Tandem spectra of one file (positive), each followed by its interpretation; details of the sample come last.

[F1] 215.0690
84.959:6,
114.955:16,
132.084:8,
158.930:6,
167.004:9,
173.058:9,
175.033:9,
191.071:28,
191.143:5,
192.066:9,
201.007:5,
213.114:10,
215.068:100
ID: Tentative composition C11H12NaO3+. Another ion of the same compound would help confirm this. RT = 2.8 min

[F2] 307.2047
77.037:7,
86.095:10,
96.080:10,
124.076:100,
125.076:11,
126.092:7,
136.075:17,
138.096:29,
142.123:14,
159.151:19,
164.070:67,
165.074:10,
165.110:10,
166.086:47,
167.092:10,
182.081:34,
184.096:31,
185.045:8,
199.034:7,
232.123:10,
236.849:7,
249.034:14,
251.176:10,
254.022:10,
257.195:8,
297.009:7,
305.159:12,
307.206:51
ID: Formula candidates: C17H27N2O3+ (score 0.17, explains 68%). Low-mass fragments fit 86.095 C5H12N+. RT = 2.9 min

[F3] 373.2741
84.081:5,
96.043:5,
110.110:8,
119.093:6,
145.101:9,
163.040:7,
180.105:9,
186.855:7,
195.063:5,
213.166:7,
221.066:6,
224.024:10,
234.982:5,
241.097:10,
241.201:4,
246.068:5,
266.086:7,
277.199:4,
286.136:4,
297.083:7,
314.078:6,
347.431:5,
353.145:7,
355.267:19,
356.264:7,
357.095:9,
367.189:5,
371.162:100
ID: Ion formula C24H37O3+; adduct and structure open. This scan alone may not settle the call. Some main peaks are unassigned, so the spectrum may be mixed. RT = 3.1 min

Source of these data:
Sample origin: Homo sapiens
MS platform: impact
Study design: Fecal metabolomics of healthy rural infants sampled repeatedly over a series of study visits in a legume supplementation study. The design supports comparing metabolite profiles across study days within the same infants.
Clinical group: healthy
Extract: ethanol-water (9:1)
Time: day 18
Method: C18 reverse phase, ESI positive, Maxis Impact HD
Material: feces
Dataset: Malawi Legume Study
